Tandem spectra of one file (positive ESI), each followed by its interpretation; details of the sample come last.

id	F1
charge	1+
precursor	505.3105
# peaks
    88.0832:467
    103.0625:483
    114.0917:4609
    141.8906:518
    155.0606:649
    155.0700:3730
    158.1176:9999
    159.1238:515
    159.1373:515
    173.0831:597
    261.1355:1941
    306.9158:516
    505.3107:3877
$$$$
Best ion formula, uncertain: C24H45N2O9+. (p = 0.50). RT = 1.2 min.
Fragment ions: m/z 114.0917 C6H12NO+; m/z 158.1176 C8H16NO2+; m/z 261.1355 C12H21O6+; m/z 505.3107 C24H45N2O9+ (precursor)

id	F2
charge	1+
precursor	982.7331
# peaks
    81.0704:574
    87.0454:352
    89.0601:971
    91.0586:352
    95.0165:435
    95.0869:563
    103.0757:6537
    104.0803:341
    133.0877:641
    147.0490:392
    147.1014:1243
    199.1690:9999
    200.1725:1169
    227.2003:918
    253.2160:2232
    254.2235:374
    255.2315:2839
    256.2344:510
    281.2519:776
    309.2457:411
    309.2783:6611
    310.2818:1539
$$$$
Small ions: 95.0869 C7H11+, 89.0601 C4H9O2+, 81.0704 C6H9+. RT = 10.0 min

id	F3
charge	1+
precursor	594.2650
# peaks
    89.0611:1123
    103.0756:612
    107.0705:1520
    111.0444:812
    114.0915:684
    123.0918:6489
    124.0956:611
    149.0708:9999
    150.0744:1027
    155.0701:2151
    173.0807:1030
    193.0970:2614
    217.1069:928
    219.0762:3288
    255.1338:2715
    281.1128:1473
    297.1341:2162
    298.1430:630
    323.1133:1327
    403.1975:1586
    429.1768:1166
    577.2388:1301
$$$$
Losses from the precursor: NH3 to 577.2388. Small ions: 123.0918 C7H11N2+, 107.0705 C4H11O3+, 89.0611 C4H9O2+. Candidate ion formulas, none certain: C32H40N3O6S+ (96% of fragment height); C28H40N3O11+ (96% of fragment height). RT = 4.6 min

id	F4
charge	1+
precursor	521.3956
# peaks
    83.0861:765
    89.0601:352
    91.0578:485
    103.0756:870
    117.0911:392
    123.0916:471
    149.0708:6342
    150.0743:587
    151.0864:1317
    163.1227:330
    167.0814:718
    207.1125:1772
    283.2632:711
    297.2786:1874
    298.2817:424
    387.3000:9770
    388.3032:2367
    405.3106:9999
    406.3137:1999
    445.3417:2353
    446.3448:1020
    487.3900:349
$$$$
Ion C30H53N2O5+, likely [M+H]+ of C30H52N2O5; structure open. (p = 0.72). RT = 8.2 min.
Fragment ions: m/z 83.0861 C6H11+; m/z 103.0756 C5H11O2+; m/z 123.0916 C7H11N2+; m/z 149.0708 C8H9N2O+; m/z 151.0864 C8H11N2O+; m/z 167.0814 C8H11N2O2+; m/z 207.1125 C11H15N2O2+; m/z 283.2632 C18H35O2+; m/z 297.2786 C19H37O2+; m/z 405.3106 C24H41N2O3+ loss of C6H12O2; m/z 445.3417 C27H45N2O3+ loss of C3H8O2

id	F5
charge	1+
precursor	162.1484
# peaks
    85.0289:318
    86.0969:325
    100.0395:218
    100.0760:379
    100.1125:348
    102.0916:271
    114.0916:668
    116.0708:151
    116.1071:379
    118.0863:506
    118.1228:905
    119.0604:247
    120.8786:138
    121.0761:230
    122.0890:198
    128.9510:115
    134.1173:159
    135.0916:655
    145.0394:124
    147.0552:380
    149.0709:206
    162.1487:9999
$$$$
Best ion formula, uncertain: C8H20NO2+. This spectrum alone may not be enough to confirm it. (p = 0.82). RT = 0.4 min.
Fragment ions: m/z 86.0969 C5H12N+ loss of C3H8O2; m/z 100.0760 C5H10NO+ loss of C3H10O; m/z 100.1125 C6H14N+ loss of C2H6O2; m/z 102.0916 C5H12NO+ loss of C3H8O; m/z 114.0916 C6H12NO+ loss of C2H8O; m/z 116.1071 C6H14NO+ loss of C2H6O; m/z 118.0863 C5H12NO2+ loss of C3H8; m/z 118.1228 C6H16NO+ loss of C2H4O; m/z 134.1173 C6H16NO2+ loss of C2H4; m/z 162.1487 C8H20NO2+ (precursor)
Ranked candidates for C8H20NO2 [M]+: diethyl-bis(2-hydroxyethyl)azanium, CC[N+](CC)(CCO)CCO 40%; not listed 60%

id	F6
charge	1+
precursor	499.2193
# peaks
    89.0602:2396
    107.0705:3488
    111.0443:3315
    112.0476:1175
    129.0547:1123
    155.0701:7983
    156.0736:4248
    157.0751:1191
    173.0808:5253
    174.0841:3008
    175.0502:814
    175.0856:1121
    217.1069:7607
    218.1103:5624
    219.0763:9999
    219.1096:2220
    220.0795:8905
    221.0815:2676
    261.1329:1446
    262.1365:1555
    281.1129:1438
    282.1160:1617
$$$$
Small ions: 107.0705 C4H11O3+, 89.0602 C4H9O2+. RT = 3.7 min

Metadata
Organism or sample type: Homo sapiens
Mass spectrometer: Q Exactive
Preparation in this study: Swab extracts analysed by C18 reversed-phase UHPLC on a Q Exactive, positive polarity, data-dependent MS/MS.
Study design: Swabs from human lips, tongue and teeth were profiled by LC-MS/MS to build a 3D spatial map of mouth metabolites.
Material: mouth swab
Method: C18 RP-UHPLC, Q Exactive, positive mode
Project: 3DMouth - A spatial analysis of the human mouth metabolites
